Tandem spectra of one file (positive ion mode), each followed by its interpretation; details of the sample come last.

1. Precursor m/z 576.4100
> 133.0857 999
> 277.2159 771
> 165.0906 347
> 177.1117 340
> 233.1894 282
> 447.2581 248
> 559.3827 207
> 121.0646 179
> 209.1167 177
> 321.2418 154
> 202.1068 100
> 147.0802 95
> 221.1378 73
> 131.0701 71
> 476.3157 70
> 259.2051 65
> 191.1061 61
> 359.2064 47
[M+NH4]+ of C30H54O9; a weak lead is Anapoe-X-114, CC(C)(C)CC(C)(C)c1ccc(OCCOCCOCCOCCOCCOCCOCCOCCO)cc1 or something close to it. Likely class: Benzene and substituted derivatives. (p = 0.52). Elutes at 956 s.
Assigned peaks: 559.3827: C30H55O9+ | 447.2581: C22H39O9+ | 359.2064: C18H31O7+ | 277.2159: C18H29O2+ | 259.2051: C18H27O+ | 233.1894: C16H25O+ | 221.1378: C10H21O5+ | 209.1167: C12H17O3+ | 202.1068: C9H16NO4+ | 191.1061: C12H15O2+ | 177.1117: C8H17O4+ | 165.0906: C10H13O2+ | 147.0802: C10H11O+ | 133.0857: C6H13O3+ | 131.0701: C6H11O3+ | 121.0646: C8H9O+
Structure candidates for C30H54O9 [M+NH4]+, most likely first: Anapoe-X-114, CC(C)(C)CC(C)(C)c1ccc(OCCOCCOCCOCCOCCOCCOCCOCCO)cc1, p=0.36 | something else, p=0.64

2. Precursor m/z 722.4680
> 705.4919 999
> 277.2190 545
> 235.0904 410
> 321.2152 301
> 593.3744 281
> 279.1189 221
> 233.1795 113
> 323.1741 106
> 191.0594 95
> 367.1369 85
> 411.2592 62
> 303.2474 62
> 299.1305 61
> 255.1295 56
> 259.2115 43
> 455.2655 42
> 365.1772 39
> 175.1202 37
Composition C36H68NO13+; not identified further. This scan alone may not settle the call. Some main peaks are unassigned, so the spectrum may be mixed. Elutes at 958 s.

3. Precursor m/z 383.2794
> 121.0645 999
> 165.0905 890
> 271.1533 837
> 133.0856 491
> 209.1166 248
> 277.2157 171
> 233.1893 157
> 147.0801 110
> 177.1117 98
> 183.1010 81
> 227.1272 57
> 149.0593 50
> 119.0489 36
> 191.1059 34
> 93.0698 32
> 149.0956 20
[M+H]+ of C22H38O5; a weak lead is Triton X-45(n=4), CC(C)(C)CC(C)(C)c1ccc(OCCOCCOCCOCCO)cc1 or something close to it. Likely class: Benzene and substituted derivatives. (p = 0.53). Elutes at 961 s.
Assigned peaks: 277.2157: C18H29O2+ | 271.1533: C14H23O5+ | 233.1893: C16H25O+ | 227.1272: C12H19O4+ | 209.1166: C12H17O3+ | 183.1010: C10H15O3+ | 165.0905: C10H13O2+ | 149.0593: C9H9O2+ | 147.0801: C10H11O+ | 121.0645: C8H9O+
Structure candidates for C22H38O5 [M+H]+, most likely first: Triton X-45(n=4), CC(C)(C)CC(C)(C)c1ccc(OCCOCCOCCOCCO)cc1, p=0.44 | something else, p=0.56

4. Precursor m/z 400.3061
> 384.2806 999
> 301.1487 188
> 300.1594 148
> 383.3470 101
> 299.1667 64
Ion formula probably C22H42NO5+. This scan alone may not settle the call. Some main peaks are unassigned, so the spectrum may be mixed. Elutes at 964 s.

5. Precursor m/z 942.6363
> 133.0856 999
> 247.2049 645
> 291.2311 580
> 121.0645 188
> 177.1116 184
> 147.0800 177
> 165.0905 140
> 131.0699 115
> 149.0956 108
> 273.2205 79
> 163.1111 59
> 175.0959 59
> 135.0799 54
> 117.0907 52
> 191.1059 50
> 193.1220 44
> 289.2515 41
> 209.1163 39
[M+NH4]+ of C47H88O17; a weak lead is CCCCCCCCCc1ccc(OCCOCCOCCOCCOCCOCCOCCOCCOCCOCCOCCOCCOCCOCCOCCOCCO)cc1 or something close to it. (p = 0.51). Elutes at 964 s.
Assigned peaks: 291.2311: C19H31O2+ | 289.2515: C20H33O+ | 273.2205: C19H29O+ | 247.2049: C17H27O+ | 193.1220: C12H17O2+ | 191.1059: C12H15O2+ | 177.1116: C8H17O4+ | 175.0959: C8H15O4+ | 165.0905: C10H13O2+ | 163.1111: C11H15O+ | 149.0956: C10H13O+ | 147.0800: C10H11O+ | 135.0799: C9H11O+ | 133.0856: C6H13O3+ | 131.0699: C6H11O3+ | 121.0645: C8H9O+ | 117.0907: C6H13O2+
Structure candidates for C47H88O17 [M+NH4]+, most likely first: CCCCCCCCCc1ccc(OCCOCCOCCOCCOCCOCCOCCOCCOCCOCCOCCOCCOCCOCCOCCOCCO)cc1, p=0.19 | CCCCCC(C)(CC)c1ccc(OCCOCCOCCOCCOCCOCCOCCOCCOCCOCCOCCOCCOCCOCCOCCOCCO)cc1, p=0.05 | CCCCCCC(C)(C)c1ccc(OCCOCCOCCOCCOCCOCCOCCOCCOCCOCCOCCOCCOCCOCCOCCOCCO)cc1, p=0.04 | CCCC(C)(CC(C)C)c1ccc(OCCOCCOCCOCCOCCOCCOCCOCCOCCOCCOCCOCCOCCOCCOCCOCCO)cc1, p=0.03 | something else, p=0.69

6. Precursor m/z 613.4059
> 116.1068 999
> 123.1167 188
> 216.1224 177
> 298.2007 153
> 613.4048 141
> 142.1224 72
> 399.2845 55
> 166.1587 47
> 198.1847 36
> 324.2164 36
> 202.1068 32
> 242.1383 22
C32H57N2O9+; most likely C32H56N2O9 as [M+H]+. No structure assigned. (p = 0.77). Elutes at 966 s.
Assigned peaks: 613.4048: C32H57N2O9+ precursor | 399.2845: C21H39N2O5+ | 298.2007: C16H28NO4+ | 216.1224: C10H18NO4+ | 166.1587: C11H20N+ | 142.1224: C8H16NO+ | 123.1167: C9H15+ | 116.1068: C6H14NO+

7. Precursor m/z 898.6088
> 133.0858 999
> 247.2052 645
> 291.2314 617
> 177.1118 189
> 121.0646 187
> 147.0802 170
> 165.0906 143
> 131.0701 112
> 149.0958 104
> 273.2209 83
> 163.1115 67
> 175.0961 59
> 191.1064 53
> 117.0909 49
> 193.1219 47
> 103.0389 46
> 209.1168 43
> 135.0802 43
[M+NH4]+ of C45H84O16; a weak lead is CCCCCCCCCc1ccc(OCCOCCOCCOCCOCCOCCOCCOCCOCCOCCOCCOCCOCCOCCOCCO)cc1 or something close to it. (p = 0.52). Elutes at 971 s.
Assigned peaks: 291.2314: C19H31O2+ | 273.2209: C19H29O+ | 247.2052: C17H27O+ | 209.1168: C12H17O3+ | 193.1219: C12H17O2+ | 191.1064: C12H15O2+ | 177.1118: C8H17O4+ | 175.0961: C8H15O4+ | 165.0906: C10H13O2+ | 163.1115: C11H15O+ | 149.0958: C10H13O+ | 147.0802: C10H11O+ | 135.0802: C9H11O+ | 133.0858: C6H13O3+ | 131.0701: C6H11O3+ | 121.0646: C8H9O+ | 117.0909: C6H13O2+ | 103.0389: C4H7O3+
Structure candidates for C45H84O16 [M+NH4]+, most likely first: CCCCCCCCCc1ccc(OCCOCCOCCOCCOCCOCCOCCOCCOCCOCCOCCOCCOCCOCCOCCO)cc1, p=0.13 | CCCCCC(C)(CC)c1ccc(OCCOCCOCCOCCOCCOCCOCCOCCOCCOCCOCCOCCOCCOCCOCCO)cc1, p=0.04 | something else, p=0.83

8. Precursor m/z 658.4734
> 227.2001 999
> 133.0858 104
C32H68NO12+; most likely C32H64O12 as [M+NH4]+. No structure assigned. (p = 0.84). Elutes at 972 s.
Assigned peaks: 227.2001: C14H27O2+ | 133.0858: C6H13O3+
Structure candidates for C32H64O12 [M+NH4]+, most likely first: CCCCCCCCCCCC(=O)OCCOCCOCCOCCOCCOCCOCCOCCOCCOCCO, p=0.53 | something else, p=0.47

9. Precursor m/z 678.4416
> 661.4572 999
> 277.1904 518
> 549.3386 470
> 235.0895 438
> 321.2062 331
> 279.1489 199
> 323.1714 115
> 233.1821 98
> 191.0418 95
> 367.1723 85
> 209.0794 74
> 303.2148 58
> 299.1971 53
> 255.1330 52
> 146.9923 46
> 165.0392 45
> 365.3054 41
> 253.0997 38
Composition C34H64NO12+; not identified further. This scan alone may not settle the call. Elutes at 977 s.

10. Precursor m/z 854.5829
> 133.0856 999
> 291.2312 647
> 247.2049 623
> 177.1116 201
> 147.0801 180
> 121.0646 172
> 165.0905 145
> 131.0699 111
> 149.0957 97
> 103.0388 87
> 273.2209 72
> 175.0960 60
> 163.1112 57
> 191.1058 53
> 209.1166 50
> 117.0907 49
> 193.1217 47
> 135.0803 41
[M+NH4]+ of C43H80O15; a weak lead is CCCCCCCCCc1ccc(OCCOCCOCCOCCOCCOCCOCCOCCOCCOCCOCCOCCOCCOCCO)cc1 or something close to it. Likely class: Phenol ethers. (p = 0.52). Elutes at 977 s.
Assigned peaks: 291.2312: C19H31O2+ | 273.2209: C19H29O+ | 247.2049: C17H27O+ | 209.1166: C12H17O3+ | 193.1217: C12H17O2+ | 191.1058: C12H15O2+ | 177.1116: C8H17O4+ | 175.0960: C8H15O4+ | 165.0905: C10H13O2+ | 163.1112: C11H15O+ | 149.0957: C10H13O+ | 147.0801: C10H11O+ | 135.0803: C9H11O+ | 133.0856: C6H13O3+ | 131.0699: C6H11O3+ | 121.0646: C8H9O+ | 117.0907: C6H13O2+ | 103.0388: C4H7O3+
Structure candidates for C43H80O15 [M+NH4]+, most likely first: CCCCCCCCCc1ccc(OCCOCCOCCOCCOCCOCCOCCOCCOCCOCCOCCOCCOCCOCCO)cc1, p=0.12 | CCC(C)CCC(CC)c1ccc(OCCOCCOCCOCCOCCOCCOCCOCCOCCOCCOCCOCCOCCOCCO)cc1, p=0.04 | CCCCCCC(C)(C)c1ccc(OCCOCCOCCOCCOCCOCCOCCOCCOCCOCCOCCOCCOCCOCCO)cc1, p=0.03 | something else, p=0.81

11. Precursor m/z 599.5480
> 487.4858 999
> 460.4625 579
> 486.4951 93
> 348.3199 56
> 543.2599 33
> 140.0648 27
C35H67N8+; most likely C35H66N8 as [M+H]+. No structure assigned. This scan alone may not settle the call. (p = 0.79). Elutes at 980 s.
Assigned peaks: 460.4625: C30H58N3+
Structure candidates for C35H66N8 [M+H]+, most likely first: CC(C)(C)CC(C)(C)Nc1nc2nc(n1)N(C1CC(C)(C)NC(C)(C)C1)CCCCCCN2C1CC(C)(C)NC(C)(C)C1, p=0.20 | Cc1nc(NC2CCCCC2)nc(N(CCCCCCN(C)C2CC(C)(C)NC(C)(C)C2)C2CC(C)(C)NC(C)(C)C2)n1, p=0.05 | something else, p=0.75

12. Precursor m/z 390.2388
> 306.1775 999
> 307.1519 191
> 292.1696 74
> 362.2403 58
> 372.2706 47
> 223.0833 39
Ion formula probably C21H32N3O4+. This scan alone may not settle the call. Some main peaks are unassigned, so the spectrum may be mixed. Elutes at 981 s.

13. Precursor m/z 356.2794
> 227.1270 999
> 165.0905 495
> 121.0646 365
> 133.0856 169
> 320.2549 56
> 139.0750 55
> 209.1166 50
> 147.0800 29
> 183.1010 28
[M+NH4]+ of C20H34O4; a weak lead is CC(C)(C)CC(C)(C)c1ccc(OCCOCCOCCO)cc1 or something close to it. Likely class: Benzene and substituted derivatives. (p = 0.52). Elutes at 981 s.
Assigned peaks: 227.1270: C12H19O4+ | 165.0905: C10H13O2+ | 139.0750: C8H11O2+ | 121.0646: C8H9O+
Structure candidates for C20H34O4 [M+NH4]+, most likely first: CC(C)(C)CC(C)(C)c1ccc(OCCOCCOCCO)cc1, p=0.38 | CCCCCC(C)(C)c1ccc(OCCOCCOCCO)cc1, p=0.06 | something else, p=0.56

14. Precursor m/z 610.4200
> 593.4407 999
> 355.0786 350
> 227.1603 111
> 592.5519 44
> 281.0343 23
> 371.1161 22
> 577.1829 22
Likely siloxane background ion. This scan alone may not settle the call. (p = 0.93). Elutes at 988 s.

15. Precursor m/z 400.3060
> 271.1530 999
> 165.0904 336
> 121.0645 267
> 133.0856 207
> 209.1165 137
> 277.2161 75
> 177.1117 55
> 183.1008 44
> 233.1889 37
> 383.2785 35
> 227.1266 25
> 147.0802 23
[M+NH4]+ of C22H38O5; a weak lead is Triton X-45(n=4), CC(C)(C)CC(C)(C)c1ccc(OCCOCCOCCOCCO)cc1 or something close to it. (p = 0.52). Elutes at 990 s.
Assigned peaks: 271.1530: C14H23O5+ | 209.1165: C12H17O3+ | 183.1008: C10H15O3+ | 165.0904: C10H13O2+ | 121.0645: C8H9O+
Structure candidates for C22H38O5 [M+NH4]+, most likely first: Triton X-45(n=4), CC(C)(C)CC(C)(C)c1ccc(OCCOCCOCCOCCO)cc1, p=0.43 | CCCCCC(C)(C)c1ccc(OCCOCCOCCOCCO)cc1, p=0.04 | something else, p=0.53

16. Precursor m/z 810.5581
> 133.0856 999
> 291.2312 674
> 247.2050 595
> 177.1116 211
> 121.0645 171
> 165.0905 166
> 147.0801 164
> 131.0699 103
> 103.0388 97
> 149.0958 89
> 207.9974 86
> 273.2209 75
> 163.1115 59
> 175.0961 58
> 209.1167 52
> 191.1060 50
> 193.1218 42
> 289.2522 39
[M+NH4]+ of C41H76O14; a weak lead is CCCCCCCCCc1ccc(OCCOCCOCCOCCOCCOCCOCCOCCOCCOCCOCCOCCOCCO)cc1 or something close to it. Likely class: Phenol ethers. (p = 0.53). Elutes at 992 s.
Assigned peaks: 291.2312: C19H31O2+ | 273.2209: C19H29O+ | 247.2050: C17H27O+ | 209.1167: C12H17O3+ | 193.1218: C12H17O2+ | 191.1060: C12H15O2+ | 177.1116: C8H17O4+ | 175.0961: C8H15O4+ | 165.0905: C10H13O2+ | 163.1115: C11H15O+ | 149.0958: C10H13O+ | 147.0801: C10H11O+ | 133.0856: C6H13O3+ | 131.0699: C6H11O3+ | 121.0645: C8H9O+ | 103.0388: C4H7O3+
Structure candidates for C41H76O14 [M+NH4]+, most likely first: CCCCCCCCCc1ccc(OCCOCCOCCOCCOCCOCCOCCOCCOCCOCCOCCOCCOCCO)cc1, p=0.22 | CCC(C)CCC(CC)c1ccc(OCCOCCOCCOCCOCCOCCOCCOCCOCCOCCOCCOCCOCCO)cc1, p=0.06 | CCCCCCC(C)(C)c1ccc(OCCOCCOCCOCCOCCOCCOCCOCCOCCOCCOCCOCCOCCO)cc1, p=0.05 | CCCCCC(C)(CC)c1ccc(OCCOCCOCCOCCOCCOCCOCCOCCOCCOCCOCCOCCOCCO)cc1, p=0.04 | something else, p=0.63

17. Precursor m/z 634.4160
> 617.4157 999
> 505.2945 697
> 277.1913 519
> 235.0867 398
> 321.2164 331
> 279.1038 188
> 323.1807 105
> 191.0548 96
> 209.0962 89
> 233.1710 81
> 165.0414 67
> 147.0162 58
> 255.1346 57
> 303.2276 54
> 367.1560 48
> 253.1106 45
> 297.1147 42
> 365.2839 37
Composition C32H60NO11+; not identified further. This scan alone may not settle the call. Elutes at 993 s.

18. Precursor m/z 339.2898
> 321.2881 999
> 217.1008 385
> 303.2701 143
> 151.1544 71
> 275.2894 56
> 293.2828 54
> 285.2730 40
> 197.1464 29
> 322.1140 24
Composition C21H39O3+; not identified further. This scan alone may not settle the call. Some main peaks are unassigned, so the spectrum may be mixed. Elutes at 998 s.

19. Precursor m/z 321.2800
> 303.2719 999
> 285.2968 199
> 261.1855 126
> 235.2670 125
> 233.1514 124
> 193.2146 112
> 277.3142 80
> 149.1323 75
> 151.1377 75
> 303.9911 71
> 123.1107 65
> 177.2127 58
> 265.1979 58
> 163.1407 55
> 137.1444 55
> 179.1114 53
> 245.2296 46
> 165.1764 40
Ion formula probably C21H37O2+. This scan alone may not settle the call. Elutes at 1001 s.

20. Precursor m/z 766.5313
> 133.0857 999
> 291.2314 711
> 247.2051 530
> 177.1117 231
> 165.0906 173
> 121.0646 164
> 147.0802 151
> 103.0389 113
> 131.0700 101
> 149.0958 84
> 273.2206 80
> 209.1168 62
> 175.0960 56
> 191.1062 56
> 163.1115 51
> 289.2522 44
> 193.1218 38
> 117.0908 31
[M+NH4]+ of C39H72O13; a weak lead is CCCCCCCCCc1ccc(OCCOCCOCCOCCOCCOCCOCCOCCOCCOCCOCCOCCO)cc1 or something close to it. Likely class: Phenol ethers. (p = 0.53). Elutes at 1005 s.
Assigned peaks: 291.2314: C19H31O2+ | 289.2522: C20H33O+ | 273.2206: C19H29O+ | 247.2051: C17H27O+ | 209.1168: C12H17O3+ | 191.1062: C12H15O2+ | 177.1117: C8H17O4+ | 175.0960: C8H15O4+ | 165.0906: C10H13O2+ | 163.1115: C11H15O+ | 149.0958: C10H13O+ | 147.0802: C10H11O+ | 133.0857: C6H13O3+ | 131.0700: C6H11O3+ | 121.0646: C8H9O+ | 103.0389: C4H7O3+
Structure candidates for C39H72O13 [M+NH4]+, most likely first: CCCCCCCCCc1ccc(OCCOCCOCCOCCOCCOCCOCCOCCOCCOCCOCCOCCO)cc1, p=0.20 | CCC(C)CCC(CC)c1ccc(OCCOCCOCCOCCOCCOCCOCCOCCOCCOCCOCCOCCO)cc1, p=0.04 | CCCCCCC(C)(C)c1ccc(OCCOCCOCCOCCOCCOCCOCCOCCOCCOCCOCCOCCO)cc1, p=0.03 | something else, p=0.73

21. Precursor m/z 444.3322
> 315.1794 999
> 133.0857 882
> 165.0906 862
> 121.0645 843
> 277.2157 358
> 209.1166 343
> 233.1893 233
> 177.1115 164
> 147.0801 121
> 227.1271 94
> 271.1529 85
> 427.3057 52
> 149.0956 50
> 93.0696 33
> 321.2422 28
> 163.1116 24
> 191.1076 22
[M+NH4]+ of C24H42O6; a weak lead is CC(C)(C)CC(C)(C)c1ccc(OCCOCCOCCOCCOCCO)cc1 or something close to it. Likely class: Benzene and substituted derivatives. (p = 0.53). Elutes at 1011 s.
Assigned peaks: 427.3057: C24H43O6+ | 315.1794: C16H27O6+ | 271.1529: C14H23O5+ | 233.1893: C16H25O+ | 227.1271: C12H19O4+ | 209.1166: C12H17O3+ | 165.0906: C10H13O2+ | 149.0956: C10H13O+ | 147.0801: C10H11O+ | 121.0645: C8H9O+
Structure candidates for C24H42O6 [M+NH4]+, most likely first: CC(C)(C)CC(C)(C)c1ccc(OCCOCCOCCOCCOCCO)cc1, p=0.41 | CCCCCC(C)(C)c1ccc(OCCOCCOCCOCCOCCO)cc1, p=0.04 | something else, p=0.55

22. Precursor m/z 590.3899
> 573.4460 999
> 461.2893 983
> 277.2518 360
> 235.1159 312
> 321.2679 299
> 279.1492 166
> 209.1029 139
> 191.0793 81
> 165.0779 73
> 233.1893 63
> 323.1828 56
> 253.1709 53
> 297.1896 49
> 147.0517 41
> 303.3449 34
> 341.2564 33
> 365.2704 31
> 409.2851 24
Composition C30H56NO10+; not identified further. Likely class: Benzene and substituted derivatives. This scan alone may not settle the call. (p = 0.97). Elutes at 1014 s.
Assigned peaks: 461.2893: C27H41O6+ | 323.1828: C18H27O5+ | 297.1896: C13H29O7+ | 277.2518: C19H33O+ | 235.1159: C10H19O6+ | 233.1893: C16H25O+ | 209.1029: C8H17O6+

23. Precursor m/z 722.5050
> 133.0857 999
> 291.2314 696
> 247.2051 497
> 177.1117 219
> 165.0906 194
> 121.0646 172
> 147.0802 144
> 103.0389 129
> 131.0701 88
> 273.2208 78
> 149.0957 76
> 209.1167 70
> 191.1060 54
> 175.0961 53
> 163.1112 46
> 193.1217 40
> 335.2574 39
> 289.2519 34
[M+NH4]+ of C37H68O12; a weak lead is CCCCCCCCCc1ccc(OCCOCCOCCOCCOCCOCCOCCOCCOCCOCCOCCO)cc1 or something close to it. Likely class: Phenol ethers. (p = 0.53). Elutes at 1020 s.
Assigned peaks: 291.2314: C19H31O2+ | 273.2208: C19H29O+ | 247.2051: C17H27O+ | 209.1167: C12H17O3+ | 193.1217: C12H17O2+ | 191.1060: C12H15O2+ | 177.1117: C8H17O4+ | 175.0961: C8H15O4+ | 165.0906: C10H13O2+ | 163.1112: C11H15O+ | 149.0957: C10H13O+ | 147.0802: C10H11O+ | 133.0857: C6H13O3+ | 131.0701: C6H11O3+ | 121.0646: C8H9O+ | 103.0389: C4H7O3+
Structure candidates for C37H68O12 [M+NH4]+, most likely first: CCCCCCCCCc1ccc(OCCOCCOCCOCCOCCOCCOCCOCCOCCOCCOCCO)cc1, p=0.22 | CCCCCCC(C)(C)c1ccc(OCCOCCOCCOCCOCCOCCOCCOCCOCCOCCOCCO)cc1, p=0.05 | CCC(C)CCC(CC)c1ccc(OCCOCCOCCOCCOCCOCCOCCOCCOCCOCCOCCO)cc1, p=0.05 | CCCCCC(C)(CC)c1ccc(OCCOCCOCCOCCOCCOCCOCCOCCOCCOCCOCCO)cc1, p=0.04 | something else, p=0.64

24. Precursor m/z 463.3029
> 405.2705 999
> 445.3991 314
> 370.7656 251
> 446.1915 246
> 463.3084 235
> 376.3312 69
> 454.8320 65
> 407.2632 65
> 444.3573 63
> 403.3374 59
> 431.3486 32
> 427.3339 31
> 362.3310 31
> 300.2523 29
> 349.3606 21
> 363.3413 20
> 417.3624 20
Composition C25H44NaO6+; not identified further. Another ion of the same compound would help confirm this. Some main peaks are unassigned, so the spectrum may be mixed. Elutes at 1029 s.

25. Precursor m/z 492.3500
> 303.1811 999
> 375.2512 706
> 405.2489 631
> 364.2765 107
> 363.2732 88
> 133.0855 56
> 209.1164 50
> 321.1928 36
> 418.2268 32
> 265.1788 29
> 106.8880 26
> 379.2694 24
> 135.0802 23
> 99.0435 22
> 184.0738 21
Candidate ion formulas, none certain: C25H50NO8+ 0.28. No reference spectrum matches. Elutes at 1030 s.

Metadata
Organism or sample type: Homo sapiens
Instrument: LTQ Orbitrap Velos
Treatment: icMERS-CoV infection
Method: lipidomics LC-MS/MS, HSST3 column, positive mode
Time: 24 h
Material: primary lung fibroblasts
Data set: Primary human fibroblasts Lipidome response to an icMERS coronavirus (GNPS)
